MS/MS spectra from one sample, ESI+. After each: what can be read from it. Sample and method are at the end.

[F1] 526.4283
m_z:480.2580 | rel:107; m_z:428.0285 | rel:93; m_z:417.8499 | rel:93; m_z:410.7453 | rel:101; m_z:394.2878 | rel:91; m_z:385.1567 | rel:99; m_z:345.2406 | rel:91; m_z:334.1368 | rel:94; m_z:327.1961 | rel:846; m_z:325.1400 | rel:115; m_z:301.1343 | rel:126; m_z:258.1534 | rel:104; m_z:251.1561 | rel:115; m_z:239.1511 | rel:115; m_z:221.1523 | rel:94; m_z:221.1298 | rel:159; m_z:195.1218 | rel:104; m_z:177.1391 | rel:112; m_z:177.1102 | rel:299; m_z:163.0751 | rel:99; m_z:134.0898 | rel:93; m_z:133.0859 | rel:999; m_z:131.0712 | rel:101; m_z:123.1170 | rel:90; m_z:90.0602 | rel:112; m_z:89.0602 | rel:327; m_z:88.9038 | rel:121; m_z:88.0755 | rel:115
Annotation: C27H60NO8+; most likely C27H56O8 as [M+NH4]+. No structure assigned. Likely class: Organooxygen compounds. This scan alone may not settle the call. Observed at 7.7 min.
Possible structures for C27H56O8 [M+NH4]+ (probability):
- CCCCCCCCCCCCCOCCOCCOCCOCCOCCOCCOCCO: 15%
- CCCCCCCCCCCC(C)OCCOCCOCCOCCOCCOCCOCCO (in silico): 5%
- other: 80%

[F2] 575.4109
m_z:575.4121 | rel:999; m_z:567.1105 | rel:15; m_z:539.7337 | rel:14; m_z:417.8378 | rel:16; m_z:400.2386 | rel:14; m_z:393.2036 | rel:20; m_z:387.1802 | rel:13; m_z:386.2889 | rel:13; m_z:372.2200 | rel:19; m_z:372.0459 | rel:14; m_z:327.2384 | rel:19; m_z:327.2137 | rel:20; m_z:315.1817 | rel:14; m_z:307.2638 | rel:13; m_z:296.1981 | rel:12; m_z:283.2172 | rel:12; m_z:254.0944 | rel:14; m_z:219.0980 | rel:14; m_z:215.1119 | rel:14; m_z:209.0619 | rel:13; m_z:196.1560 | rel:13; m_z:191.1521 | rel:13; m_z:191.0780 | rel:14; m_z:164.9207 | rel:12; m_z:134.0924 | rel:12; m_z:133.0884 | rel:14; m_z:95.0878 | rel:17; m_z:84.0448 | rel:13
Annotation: Tentative composition C29H60NaO9+. Another ion of the same compound would help confirm this. Observed at 7.6 min.

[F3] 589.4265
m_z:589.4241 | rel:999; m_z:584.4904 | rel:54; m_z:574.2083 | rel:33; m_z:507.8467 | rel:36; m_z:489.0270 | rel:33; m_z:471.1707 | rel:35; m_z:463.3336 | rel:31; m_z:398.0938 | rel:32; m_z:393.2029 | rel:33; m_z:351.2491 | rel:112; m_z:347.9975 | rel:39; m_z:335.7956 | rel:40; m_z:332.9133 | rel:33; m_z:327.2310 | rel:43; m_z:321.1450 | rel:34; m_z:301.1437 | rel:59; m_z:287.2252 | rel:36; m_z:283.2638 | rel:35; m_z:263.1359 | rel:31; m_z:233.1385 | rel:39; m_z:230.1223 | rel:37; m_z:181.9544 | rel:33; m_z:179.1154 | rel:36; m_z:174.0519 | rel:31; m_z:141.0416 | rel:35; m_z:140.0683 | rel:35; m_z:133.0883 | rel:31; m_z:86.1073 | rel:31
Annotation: Tentative composition C30H62NaO9+. Another ion of the same compound would help confirm this. Observed at 8.0 min.

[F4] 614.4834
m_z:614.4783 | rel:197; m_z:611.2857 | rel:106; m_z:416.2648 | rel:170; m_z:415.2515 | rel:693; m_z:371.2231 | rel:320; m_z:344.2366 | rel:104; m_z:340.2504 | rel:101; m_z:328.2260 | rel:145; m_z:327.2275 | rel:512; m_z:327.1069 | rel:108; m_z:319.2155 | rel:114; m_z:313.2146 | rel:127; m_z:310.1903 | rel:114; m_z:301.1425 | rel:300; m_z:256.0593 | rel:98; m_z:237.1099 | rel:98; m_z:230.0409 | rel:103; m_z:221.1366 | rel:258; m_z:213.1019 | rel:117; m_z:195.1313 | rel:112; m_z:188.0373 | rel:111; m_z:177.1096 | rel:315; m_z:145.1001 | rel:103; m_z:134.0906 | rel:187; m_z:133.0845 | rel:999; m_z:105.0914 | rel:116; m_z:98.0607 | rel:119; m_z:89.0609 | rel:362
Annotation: Fragments: 415.2515 C18H39O10+, 133.0845 C6H13O3+. C31H68NO10+; most likely C31H64O10 as [M+NH4]+. No structure assigned. Observed at 7.6 min.
Possible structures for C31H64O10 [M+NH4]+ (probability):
- CCCCCCCCCCCCCOCCOCCOCCOCCOCCOCCOCCOCCOCCO: 35%
- CC(C)CCCCCCCCCCOCCOCCOCCOCCOCCOCCOCCOCCOCCO: 5%
- other: 60%

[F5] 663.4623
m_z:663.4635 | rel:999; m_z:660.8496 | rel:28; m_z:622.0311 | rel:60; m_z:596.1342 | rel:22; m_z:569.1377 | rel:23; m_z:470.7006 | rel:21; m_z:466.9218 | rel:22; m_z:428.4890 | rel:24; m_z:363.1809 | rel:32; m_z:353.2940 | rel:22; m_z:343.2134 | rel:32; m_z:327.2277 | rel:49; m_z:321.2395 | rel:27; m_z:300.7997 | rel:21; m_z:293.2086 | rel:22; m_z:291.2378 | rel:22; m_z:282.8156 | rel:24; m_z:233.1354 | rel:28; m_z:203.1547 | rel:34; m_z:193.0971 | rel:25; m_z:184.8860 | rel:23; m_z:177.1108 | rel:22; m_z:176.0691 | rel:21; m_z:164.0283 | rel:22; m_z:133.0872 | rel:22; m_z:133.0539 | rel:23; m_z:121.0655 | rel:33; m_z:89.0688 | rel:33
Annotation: Tentative composition C33H68NaO11+. Another ion of the same compound would help confirm this. Observed at 7.6 min.

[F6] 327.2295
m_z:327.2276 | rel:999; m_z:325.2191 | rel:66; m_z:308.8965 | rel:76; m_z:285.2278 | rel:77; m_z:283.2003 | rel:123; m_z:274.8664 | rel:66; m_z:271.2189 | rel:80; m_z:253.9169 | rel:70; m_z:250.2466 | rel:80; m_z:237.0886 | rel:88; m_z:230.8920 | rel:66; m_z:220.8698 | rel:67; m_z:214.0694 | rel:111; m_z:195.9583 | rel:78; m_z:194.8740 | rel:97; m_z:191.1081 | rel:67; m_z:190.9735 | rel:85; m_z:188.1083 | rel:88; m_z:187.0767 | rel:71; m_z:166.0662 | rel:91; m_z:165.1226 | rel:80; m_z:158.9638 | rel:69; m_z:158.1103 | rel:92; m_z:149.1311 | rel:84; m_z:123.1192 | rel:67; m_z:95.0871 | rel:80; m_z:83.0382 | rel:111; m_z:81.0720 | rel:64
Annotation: The ion is C20H32NaO2+. Another ion of the same compound would help confirm this. Observed at 7.9 min.

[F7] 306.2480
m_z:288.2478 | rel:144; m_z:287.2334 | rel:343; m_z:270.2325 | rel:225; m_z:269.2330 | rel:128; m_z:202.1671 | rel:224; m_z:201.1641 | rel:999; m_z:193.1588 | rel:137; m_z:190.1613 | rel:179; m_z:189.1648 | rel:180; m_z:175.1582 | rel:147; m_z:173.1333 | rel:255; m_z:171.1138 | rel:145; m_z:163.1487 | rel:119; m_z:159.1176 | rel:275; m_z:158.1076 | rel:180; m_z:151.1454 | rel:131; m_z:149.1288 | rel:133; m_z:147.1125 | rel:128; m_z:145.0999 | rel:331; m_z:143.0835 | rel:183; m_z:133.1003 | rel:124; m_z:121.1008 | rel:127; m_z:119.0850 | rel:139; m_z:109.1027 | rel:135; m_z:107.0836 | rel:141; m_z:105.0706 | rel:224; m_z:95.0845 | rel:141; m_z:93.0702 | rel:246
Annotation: Tentative composition C20H33O2+. What was isolated is the M+1 isotope of that ion. Observed at 7.4 min.

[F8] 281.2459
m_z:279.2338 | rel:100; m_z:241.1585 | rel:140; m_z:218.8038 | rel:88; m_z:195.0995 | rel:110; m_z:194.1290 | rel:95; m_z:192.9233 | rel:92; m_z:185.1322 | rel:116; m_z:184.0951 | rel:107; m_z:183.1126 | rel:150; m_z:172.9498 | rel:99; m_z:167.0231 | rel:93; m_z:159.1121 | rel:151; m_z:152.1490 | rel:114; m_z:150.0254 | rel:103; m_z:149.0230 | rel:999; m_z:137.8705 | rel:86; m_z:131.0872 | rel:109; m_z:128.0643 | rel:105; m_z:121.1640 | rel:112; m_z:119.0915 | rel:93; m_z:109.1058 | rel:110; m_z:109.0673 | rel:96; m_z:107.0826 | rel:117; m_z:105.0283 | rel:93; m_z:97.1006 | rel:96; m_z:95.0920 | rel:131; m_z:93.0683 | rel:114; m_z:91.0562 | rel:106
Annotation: Tentative composition C18H33O2+. This scan alone may not settle the call. Some main peaks are unassigned, so the spectrum may be mixed. Observed at 7.8 min.

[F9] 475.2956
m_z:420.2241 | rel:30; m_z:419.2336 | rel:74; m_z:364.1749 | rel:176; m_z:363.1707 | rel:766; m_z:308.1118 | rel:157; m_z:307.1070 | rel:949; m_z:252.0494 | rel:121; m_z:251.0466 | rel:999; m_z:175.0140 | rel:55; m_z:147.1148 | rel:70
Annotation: Fragments: 419.2336 C24H36O4P+, 363.1707 C20H28O4P+, 307.1070 C16H20O4P+, 175.0140 C6H8O4P+. Tentatively bis(2,4-ditert-butylphenyl) hydrogen phosphate, CC(C)(C)c1ccc(OP(=O)(O)Oc2ccc(C(C)(C)C)cc2C(C)(C)C)c(C(C)(C)C)c1 (C28H43O4P, [M+H]+). Likely class: Organic phosphoric acids and derivatives. Observed at 8.1 min.
Possible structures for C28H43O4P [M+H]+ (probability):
- bis(2,4-ditert-butylphenyl) hydrogen phosphate, CC(C)(C)c1ccc(OP(=O)(O)Oc2ccc(C(C)(C)C)cc2C(C)(C)C)c(C(C)(C)C)c1: 56%
- other: 44%

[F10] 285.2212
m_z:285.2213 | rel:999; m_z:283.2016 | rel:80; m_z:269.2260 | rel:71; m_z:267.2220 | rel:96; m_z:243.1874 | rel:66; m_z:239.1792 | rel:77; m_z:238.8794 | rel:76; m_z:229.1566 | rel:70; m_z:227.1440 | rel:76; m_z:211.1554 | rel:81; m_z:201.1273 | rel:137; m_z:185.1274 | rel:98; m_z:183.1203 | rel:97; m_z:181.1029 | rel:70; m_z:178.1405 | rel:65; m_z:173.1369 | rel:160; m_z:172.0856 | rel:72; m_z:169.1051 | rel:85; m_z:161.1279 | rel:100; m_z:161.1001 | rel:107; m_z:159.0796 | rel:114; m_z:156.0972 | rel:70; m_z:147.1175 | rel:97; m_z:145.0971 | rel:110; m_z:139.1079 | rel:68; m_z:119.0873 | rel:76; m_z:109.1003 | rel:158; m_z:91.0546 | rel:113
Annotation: Losses from the precursor: C2H6O to 239.1792, C4H8 to 229.1566. Assigned ions: 201.1273 C14H17O+, 159.0796 C11H11O+, 109.1003 C8H13+. Tentative composition C20H29O+. Observed at 7.8 min.

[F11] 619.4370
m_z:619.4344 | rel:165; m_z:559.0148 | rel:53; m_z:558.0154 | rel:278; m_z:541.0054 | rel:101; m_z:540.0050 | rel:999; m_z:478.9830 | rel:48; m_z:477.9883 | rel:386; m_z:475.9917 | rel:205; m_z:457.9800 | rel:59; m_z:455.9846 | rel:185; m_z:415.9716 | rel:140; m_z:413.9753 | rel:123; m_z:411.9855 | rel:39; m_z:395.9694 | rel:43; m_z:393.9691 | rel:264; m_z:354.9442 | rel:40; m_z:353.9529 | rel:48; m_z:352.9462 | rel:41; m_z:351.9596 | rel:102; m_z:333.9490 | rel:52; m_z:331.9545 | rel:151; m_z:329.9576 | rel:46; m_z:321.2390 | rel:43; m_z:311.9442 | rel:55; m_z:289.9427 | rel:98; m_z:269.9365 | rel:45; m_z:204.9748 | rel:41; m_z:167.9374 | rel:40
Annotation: Tentative composition C31H64NaO10+. Another ion of the same compound would help confirm this. Some main peaks are unassigned, so the spectrum may be mixed. Observed at 7.6 min.

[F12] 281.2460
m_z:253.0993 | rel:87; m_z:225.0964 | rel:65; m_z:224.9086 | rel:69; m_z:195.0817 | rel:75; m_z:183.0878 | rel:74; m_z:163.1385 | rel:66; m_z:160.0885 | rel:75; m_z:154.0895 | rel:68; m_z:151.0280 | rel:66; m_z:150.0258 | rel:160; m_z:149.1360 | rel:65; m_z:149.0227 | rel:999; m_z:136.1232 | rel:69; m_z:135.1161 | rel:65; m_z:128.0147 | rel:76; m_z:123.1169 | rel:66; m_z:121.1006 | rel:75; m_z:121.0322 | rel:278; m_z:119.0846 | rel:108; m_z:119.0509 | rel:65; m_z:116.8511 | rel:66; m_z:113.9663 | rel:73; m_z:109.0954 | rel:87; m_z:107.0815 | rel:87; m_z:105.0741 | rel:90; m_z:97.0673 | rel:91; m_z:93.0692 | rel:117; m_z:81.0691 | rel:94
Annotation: Tentative composition C18H33O2+. This scan alone may not settle the call. Some main peaks are unassigned, so the spectrum may be mixed. Observed at 7.4 min.

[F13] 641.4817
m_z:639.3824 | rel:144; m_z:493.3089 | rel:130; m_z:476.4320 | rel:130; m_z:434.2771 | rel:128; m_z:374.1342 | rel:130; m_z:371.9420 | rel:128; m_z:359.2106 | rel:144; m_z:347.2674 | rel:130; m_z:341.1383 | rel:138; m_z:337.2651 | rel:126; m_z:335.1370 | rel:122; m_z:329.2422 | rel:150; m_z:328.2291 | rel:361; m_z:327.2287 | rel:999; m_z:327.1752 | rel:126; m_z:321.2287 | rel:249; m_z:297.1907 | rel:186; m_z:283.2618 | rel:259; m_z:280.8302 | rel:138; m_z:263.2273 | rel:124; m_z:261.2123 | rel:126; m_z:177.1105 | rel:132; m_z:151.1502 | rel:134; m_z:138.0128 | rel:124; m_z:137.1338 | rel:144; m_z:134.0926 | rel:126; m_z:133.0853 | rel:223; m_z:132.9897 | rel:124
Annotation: Tentative composition C33H69O11+. Another ion of the same compound would help confirm this. Observed at 7.6 min.

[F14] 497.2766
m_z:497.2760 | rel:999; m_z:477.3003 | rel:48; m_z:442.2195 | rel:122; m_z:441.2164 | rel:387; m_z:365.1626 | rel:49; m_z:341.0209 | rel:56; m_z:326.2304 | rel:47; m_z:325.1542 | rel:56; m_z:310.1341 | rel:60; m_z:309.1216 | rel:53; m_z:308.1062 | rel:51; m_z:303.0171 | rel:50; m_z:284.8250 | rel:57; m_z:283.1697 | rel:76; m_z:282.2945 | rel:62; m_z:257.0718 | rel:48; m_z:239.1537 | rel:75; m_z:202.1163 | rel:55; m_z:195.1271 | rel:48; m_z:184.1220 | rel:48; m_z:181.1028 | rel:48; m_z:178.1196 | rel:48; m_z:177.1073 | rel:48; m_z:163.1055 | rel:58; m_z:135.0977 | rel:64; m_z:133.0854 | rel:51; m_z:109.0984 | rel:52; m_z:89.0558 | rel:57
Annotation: Losses from the precursor: C4H8 to 441.2164. The ion is C28H43NaO4P+. Another ion of the same compound would help confirm this. Observed at 8.1 min.

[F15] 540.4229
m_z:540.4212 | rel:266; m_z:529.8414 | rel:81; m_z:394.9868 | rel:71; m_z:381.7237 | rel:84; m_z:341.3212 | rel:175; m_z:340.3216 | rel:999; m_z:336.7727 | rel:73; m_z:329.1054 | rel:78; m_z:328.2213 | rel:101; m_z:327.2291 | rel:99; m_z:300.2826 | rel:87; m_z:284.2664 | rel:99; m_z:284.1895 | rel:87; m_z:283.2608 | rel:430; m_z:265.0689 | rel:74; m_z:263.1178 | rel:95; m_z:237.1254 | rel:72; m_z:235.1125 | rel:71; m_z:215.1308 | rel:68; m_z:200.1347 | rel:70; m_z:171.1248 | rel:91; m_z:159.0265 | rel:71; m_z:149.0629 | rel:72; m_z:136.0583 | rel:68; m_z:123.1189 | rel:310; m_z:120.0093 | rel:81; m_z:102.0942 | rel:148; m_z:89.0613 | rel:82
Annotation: Tentative composition C31H58NO6+. This scan alone may not settle the call. Observed at 7.5 min.

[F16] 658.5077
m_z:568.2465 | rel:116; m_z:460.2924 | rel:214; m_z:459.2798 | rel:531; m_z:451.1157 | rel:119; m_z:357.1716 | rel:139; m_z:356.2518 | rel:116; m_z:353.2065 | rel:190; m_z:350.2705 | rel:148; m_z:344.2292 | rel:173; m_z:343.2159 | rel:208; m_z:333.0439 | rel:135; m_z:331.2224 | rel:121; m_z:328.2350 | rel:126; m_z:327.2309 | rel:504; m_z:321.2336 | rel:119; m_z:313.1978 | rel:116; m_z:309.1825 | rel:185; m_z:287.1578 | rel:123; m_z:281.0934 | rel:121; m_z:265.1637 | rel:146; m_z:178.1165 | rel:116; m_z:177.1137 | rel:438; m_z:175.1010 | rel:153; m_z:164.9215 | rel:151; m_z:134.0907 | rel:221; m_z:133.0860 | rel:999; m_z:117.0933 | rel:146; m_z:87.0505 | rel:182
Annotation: Main product ions: 459.2798 C20H43O11+, 133.0860 C6H13O3+. Tentative composition C33H72NO11+. Observed at 7.6 min.
Possible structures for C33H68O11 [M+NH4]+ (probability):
- C13-Alcohol-10-ethoxylate, CCCCCCCCCCCCCOCCOCCOCCOCCOCCOCCOCCOCCOCCOCCO: 20%
- other: 80%

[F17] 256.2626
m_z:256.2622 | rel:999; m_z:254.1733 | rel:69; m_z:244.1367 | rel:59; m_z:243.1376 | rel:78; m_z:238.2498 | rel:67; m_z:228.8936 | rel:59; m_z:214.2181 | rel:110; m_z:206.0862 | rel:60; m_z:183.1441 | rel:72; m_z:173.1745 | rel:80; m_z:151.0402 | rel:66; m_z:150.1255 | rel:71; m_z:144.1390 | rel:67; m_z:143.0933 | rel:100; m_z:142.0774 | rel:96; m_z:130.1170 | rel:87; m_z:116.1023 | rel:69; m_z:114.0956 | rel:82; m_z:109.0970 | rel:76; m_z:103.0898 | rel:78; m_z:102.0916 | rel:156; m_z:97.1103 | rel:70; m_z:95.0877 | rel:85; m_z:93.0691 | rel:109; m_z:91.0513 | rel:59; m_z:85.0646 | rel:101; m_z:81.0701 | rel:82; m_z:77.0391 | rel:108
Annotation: Fragment formulas: 214.2181 C13H28NO+, 102.0916 C5H12NO+, 93.0691 C7H9+, 85.0646 C5H9O+. Tentative composition C16H34NO+. Observed at 8.0 min.

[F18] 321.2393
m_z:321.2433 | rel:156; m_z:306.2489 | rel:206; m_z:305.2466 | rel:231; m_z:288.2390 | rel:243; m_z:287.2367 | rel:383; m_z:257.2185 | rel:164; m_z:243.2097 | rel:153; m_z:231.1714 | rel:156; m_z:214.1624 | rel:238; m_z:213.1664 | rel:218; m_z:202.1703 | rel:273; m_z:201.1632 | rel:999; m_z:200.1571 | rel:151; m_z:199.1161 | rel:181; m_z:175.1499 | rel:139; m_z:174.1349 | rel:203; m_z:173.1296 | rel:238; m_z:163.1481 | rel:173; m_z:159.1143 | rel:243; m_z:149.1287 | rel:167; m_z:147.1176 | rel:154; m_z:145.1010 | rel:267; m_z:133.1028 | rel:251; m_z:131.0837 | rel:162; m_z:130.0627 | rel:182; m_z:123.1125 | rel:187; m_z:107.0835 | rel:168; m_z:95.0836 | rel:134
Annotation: Tentative composition C20H33O3+. This scan alone may not settle the call. Observed at 7.4 min.

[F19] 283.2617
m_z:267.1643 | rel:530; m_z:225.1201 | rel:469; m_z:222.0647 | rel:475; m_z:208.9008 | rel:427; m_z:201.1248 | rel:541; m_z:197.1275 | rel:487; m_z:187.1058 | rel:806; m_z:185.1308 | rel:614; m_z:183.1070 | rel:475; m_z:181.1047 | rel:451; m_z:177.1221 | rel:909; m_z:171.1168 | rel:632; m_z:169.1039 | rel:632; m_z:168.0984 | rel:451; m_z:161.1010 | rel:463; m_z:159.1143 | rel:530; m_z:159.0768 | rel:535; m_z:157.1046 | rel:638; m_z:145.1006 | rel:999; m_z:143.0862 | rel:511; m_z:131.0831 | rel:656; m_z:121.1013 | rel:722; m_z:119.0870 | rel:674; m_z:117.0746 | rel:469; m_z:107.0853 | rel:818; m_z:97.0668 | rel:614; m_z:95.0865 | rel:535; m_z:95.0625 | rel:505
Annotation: The ion is C18H35O2+. This scan alone may not settle the call. Some main peaks are unassigned, so the spectrum may be mixed. Observed at 8.0 min.

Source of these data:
Source given for the study: environmental samples
Acquired on: maXis
Preparation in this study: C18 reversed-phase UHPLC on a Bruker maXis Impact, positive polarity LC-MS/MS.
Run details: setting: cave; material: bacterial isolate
Title: Cave Bacteria Metabolic Profiling
Tags: Cave Bacteria
